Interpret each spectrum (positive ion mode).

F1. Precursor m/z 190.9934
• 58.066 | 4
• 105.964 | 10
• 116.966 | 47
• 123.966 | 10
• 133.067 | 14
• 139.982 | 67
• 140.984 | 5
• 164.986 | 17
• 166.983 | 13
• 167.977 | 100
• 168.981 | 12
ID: Reads as inorganic or metal-containing ion. Confidence 0.80. tR 8.7 min.

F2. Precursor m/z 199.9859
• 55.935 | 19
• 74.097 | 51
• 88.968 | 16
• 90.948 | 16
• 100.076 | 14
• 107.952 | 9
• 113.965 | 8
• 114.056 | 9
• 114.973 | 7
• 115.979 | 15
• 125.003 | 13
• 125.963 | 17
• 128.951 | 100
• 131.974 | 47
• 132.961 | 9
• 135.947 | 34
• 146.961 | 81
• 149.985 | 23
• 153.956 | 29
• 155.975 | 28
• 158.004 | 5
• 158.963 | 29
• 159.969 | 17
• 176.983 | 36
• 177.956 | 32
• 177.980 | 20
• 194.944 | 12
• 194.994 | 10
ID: Reads as inorganic or metal-containing ion. Confidence 0.80. tR 8.7 min.

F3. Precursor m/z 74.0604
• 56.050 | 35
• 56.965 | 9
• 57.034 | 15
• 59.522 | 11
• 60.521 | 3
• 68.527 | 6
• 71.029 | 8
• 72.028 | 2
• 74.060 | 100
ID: Ion C3H8NO+, likely [M+H]+ of C3H7NO; structure open. Confidence 0.99. tR 8.6 min.
Peaks: 56.050 C3H6N+ (H2O lost); 57.034 C3H5O+ (NH3 lost); 74.060 C3H8NO+ (precursor)
Possible structures for C3H7NO [M+H]+ (probability): Aminoacetone, CC(=O)CN: 40%; Propanamide, CCC(N)=O: 4%; 3-Aminopropanal, NCCC=O: 3%; something else: 53%

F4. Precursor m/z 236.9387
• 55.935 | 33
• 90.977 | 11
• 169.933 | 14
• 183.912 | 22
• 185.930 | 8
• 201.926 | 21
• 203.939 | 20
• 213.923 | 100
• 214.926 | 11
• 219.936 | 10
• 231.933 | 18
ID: Reads as inorganic or metal-containing ion. Confidence 0.80. tR 8.8 min.

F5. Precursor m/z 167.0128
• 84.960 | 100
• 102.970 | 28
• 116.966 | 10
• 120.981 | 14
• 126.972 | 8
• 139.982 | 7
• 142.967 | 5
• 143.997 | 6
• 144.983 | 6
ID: Reads as inorganic or metal-containing ion. Confidence 0.80. tR 8.7 min.

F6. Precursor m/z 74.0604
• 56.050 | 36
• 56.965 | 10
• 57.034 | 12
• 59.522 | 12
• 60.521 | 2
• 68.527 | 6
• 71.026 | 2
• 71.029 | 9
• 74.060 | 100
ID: Ion C3H8NO+, likely [M+H]+ of C3H7NO; structure open. Confidence 0.91. tR 8.7 min.
Peaks: 56.050 C3H6N+ (H2O lost); 57.034 C3H5O+ (NH3 lost); 74.060 C3H8NO+ (precursor)
Possible structures for C3H7NO [M+H]+ (probability): Aminoacetone, CC(=O)CN: 5%; N-Methylacetamide, CNC(C)=O: 4%; Acetone oxime, CC(C)=NO: 3%; 2-aminoprop-2-en-1-ol, C=C(N)CO: 3%; something else: 85%

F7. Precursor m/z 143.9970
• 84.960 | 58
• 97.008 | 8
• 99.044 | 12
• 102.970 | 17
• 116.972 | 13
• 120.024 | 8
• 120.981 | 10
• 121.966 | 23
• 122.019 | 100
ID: Reads as inorganic or metal-containing ion. This scan alone may not settle the call. Confidence 0.78. tR 8.7 min.

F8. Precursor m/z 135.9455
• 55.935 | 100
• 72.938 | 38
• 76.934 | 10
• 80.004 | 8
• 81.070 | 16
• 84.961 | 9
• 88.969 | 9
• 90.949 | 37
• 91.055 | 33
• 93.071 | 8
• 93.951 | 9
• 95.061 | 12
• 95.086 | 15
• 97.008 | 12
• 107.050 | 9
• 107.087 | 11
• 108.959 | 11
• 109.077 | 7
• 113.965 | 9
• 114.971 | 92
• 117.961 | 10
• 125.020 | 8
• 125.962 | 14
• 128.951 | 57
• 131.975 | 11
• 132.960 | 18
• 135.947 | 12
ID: Reads as inorganic or metal-containing ion. Confidence 0.80. tR 8.7 min.

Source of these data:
Organism: Mus musculus
MS platform: Q-Exactive
Preparation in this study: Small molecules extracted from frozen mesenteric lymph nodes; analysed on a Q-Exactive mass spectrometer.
Latitude and longitude as deposited: 32.84 N, 117.26 W
Treatment: room air control
Time: 6 weeks
Genotype: LDLR knockout
Medium: high-fat diet
Material: mesenteric lymph node
Title: Mouse Mesenteric Lymph Node Metabolites
Repository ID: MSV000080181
